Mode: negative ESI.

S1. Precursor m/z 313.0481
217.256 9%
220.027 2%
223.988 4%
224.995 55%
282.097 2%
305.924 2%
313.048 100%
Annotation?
Ion C14H14ClO6-, likely [M-H]- of C14H15ClO6; structure open. A better scan would help confirm this.
Candidates for C14H15ClO6 [M-H]-, with the chance of each: CC(O)CC(O)Cc1cc2c(Cl)c(O)cc(O)c2c(=O)o1, p=0.31; CC(O)CC(O)Cc1cc2cc(O)c(Cl)c(O)c2c(=O)o1 (in silico), p=0.08; none of these, p=0.61
Peak formulas, by exact mass: m/z 313.048 C14H14ClO6- precursor; m/z 224.995 C10H6ClO4- loss of C4H8O2

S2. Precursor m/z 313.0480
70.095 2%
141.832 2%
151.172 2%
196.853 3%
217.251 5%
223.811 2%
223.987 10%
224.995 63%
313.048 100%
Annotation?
Ion C14H14ClO6-, likely [M-H]- of C14H15ClO6; structure open. A better scan would help confirm this.
Candidates for C14H15ClO6 [M-H]-, with the chance of each: CC(O)CC(O)Cc1cc2c(Cl)c(O)cc(O)c2c(=O)o1, p=0.31; CC(O)CC(O)Cc1cc2cc(O)c(Cl)c(O)c2c(=O)o1 (in silico), p=0.08; none of these, p=0.61
Peak formulas, by exact mass: m/z 313.048 C14H14ClO6- precursor; m/z 224.995 C10H6ClO4- loss of C4H8O2

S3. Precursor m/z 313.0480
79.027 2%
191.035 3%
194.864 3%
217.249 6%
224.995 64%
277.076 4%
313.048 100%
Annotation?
Ion C14H14ClO6-, likely [M-H]- of C14H15ClO6; structure open.

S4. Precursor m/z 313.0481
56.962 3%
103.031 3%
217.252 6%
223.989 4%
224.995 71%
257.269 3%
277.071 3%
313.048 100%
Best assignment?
Ion C14H14ClO6-, likely [M-H]- of C14H15ClO6; structure open. A better scan would help confirm this.
Candidates for C14H15ClO6 [M-H]-, with the chance of each: CC(O)CC(O)Cc1cc2c(Cl)c(O)cc(O)c2c(=O)o1, p=0.31; CC(O)CC(O)Cc1cc2cc(O)c(Cl)c(O)c2c(=O)o1 (in silico), p=0.08; none of these, p=0.61
Peak formulas, by exact mass: m/z 313.048 C14H14ClO6- precursor; m/z 277.071 C14H13O6- loss of HCl; m/z 224.995 C10H6ClO4- loss of C4H8O2

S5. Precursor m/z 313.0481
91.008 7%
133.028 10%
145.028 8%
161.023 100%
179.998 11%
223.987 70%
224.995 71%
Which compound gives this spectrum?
Tentatively CC(O)CC(O)Cc1cc2c(Cl)c(O)cc(O)c2c(=O)o1 or a related isomer (C14H15ClO6, [M-H]-).
Candidates for C14H15ClO6 [M-H]-, with the chance of each: CC(O)CC(O)Cc1cc2c(Cl)c(O)cc(O)c2c(=O)o1, p=0.35; CC(O)CC(O)Cc1cc2cc(O)c(Cl)c(O)c2c(=O)o1 (in silico), p=0.09; none of these, p=0.56
Peak formulas, by exact mass: m/z 224.995 C10H6ClO4- loss of C4H8O2; m/z 179.998 C9H5ClO2-•; m/z 161.023 C9H5O3- loss of C5H9ClO3

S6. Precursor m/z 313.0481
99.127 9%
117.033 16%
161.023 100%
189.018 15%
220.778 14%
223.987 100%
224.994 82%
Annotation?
Ion C14H14ClO6-, likely [M-H]- of C14H15ClO6; structure open.

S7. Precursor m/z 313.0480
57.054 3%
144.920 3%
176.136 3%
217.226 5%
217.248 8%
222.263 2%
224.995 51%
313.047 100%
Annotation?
Ion C14H14ClO6-, likely [M-H]- of C14H15ClO6; structure open. A better scan would help confirm this.
Candidates for C14H15ClO6 [M-H]-, with the chance of each: CC(O)CC(O)Cc1cc2c(Cl)c(O)cc(O)c2c(=O)o1, p=0.31; CC(O)CC(O)Cc1cc2cc(O)c(Cl)c(O)c2c(=O)o1 (in silico), p=0.08; none of these, p=0.61
Peak formulas, by exact mass: m/z 313.047 C14H14ClO6- precursor; m/z 224.995 C10H6ClO4- loss of C4H8O2

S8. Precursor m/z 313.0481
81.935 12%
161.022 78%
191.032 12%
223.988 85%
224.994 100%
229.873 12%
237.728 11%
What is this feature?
Ion C14H14ClO6-, likely [M-H]- of C14H15ClO6; structure open.

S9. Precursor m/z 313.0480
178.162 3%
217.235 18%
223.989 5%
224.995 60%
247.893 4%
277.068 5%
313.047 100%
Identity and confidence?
Ion C14H14ClO6-, likely [M-H]- of C14H15ClO6; structure open.

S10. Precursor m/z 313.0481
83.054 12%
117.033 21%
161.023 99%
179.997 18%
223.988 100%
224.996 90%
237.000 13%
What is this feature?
Tentatively CC(O)CC(O)Cc1cc2c(Cl)c(O)cc(O)c2c(=O)o1 or a related isomer (C14H15ClO6, [M-H]-). Likely class: Isocoumarins and derivatives.
Candidates for C14H15ClO6 [M-H]-, with the chance of each: CC(O)CC(O)Cc1cc2c(Cl)c(O)cc(O)c2c(=O)o1, p=0.35; CC(O)CC(O)Cc1cc2cc(O)c(Cl)c(O)c2c(=O)o1 (in silico), p=0.09; none of these, p=0.56
Peak formulas, by exact mass: m/z 224.996 C10H6ClO4- loss of C4H8O2; m/z 223.988 C10H5ClO4-•

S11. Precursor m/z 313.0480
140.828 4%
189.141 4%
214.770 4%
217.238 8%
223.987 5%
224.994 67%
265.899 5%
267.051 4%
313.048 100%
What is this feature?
The ion is C14H14ClO6-. A better scan would help confirm this.

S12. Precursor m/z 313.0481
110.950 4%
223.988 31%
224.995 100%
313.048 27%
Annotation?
Ion C14H14ClO6-, likely [M-H]- of C14H15ClO6; structure open. A better scan would help confirm this.
Candidates for C14H15ClO6 [M-H]-, with the chance of each: CC(O)CC(O)Cc1cc2c(Cl)c(O)cc(O)c2c(=O)o1, p=0.31; CC(O)CC(O)Cc1cc2cc(O)c(Cl)c(O)c2c(=O)o1 (in silico), p=0.08; none of these, p=0.61
Peak formulas, by exact mass: m/z 313.048 C14H14ClO6- precursor; m/z 224.995 C10H6ClO4- loss of C4H8O2; m/z 223.988 C10H5ClO4-•; m/z 110.950 CClO4-

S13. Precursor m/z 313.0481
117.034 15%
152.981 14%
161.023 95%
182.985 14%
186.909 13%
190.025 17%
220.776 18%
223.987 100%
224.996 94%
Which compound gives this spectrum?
Ion C14H14ClO6-, likely [M-H]- of C14H15ClO6; structure open.

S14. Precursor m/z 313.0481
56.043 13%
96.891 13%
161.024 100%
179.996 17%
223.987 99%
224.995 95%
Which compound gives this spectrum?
Ion C14H14ClO6-, likely [M-H]- of C14H15ClO6; structure open.

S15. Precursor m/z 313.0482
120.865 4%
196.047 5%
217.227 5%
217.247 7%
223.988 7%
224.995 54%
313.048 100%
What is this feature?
Ion C14H14ClO6-, likely [M-H]- of C14H15ClO6; structure open.

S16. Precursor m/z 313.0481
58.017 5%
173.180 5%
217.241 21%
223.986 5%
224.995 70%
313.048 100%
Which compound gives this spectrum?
The ion is C14H14ClO6-. A better scan would help confirm this.

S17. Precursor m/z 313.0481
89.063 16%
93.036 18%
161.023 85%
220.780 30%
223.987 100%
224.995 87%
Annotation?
Ion C14H14ClO6-, likely [M-H]- of C14H15ClO6; structure open.

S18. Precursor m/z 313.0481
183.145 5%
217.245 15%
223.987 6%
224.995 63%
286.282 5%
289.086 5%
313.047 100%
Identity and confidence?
The ion is C14H14ClO6-. A better scan would help confirm this.

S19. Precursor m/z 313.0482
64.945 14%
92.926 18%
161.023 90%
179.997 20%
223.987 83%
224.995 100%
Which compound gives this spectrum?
Ion C14H14ClO6-, likely [M-H]- of C14H15ClO6; structure open.

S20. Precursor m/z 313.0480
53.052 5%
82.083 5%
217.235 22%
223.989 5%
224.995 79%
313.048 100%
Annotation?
Ion C14H14ClO6-, likely [M-H]- of C14H15ClO6; structure open.

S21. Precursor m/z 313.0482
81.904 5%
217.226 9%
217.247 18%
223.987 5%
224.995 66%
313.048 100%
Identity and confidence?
The ion is C14H14ClO6-. A better scan would help confirm this.

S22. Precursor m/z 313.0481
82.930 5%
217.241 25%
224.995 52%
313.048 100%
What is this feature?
Ion C14H14ClO6-, likely [M-H]- of C14H15ClO6; structure open. A better scan would help confirm this.
Candidates for C14H15ClO6 [M-H]-, with the chance of each: CC(O)CC(O)Cc1cc2c(Cl)c(O)cc(O)c2c(=O)o1, p=0.31; CC(O)CC(O)Cc1cc2cc(O)c(Cl)c(O)c2c(=O)o1 (in silico), p=0.08; none of these, p=0.61
Peak formulas, by exact mass: m/z 313.048 C14H14ClO6- precursor; m/z 224.995 C10H6ClO4- loss of C4H8O2
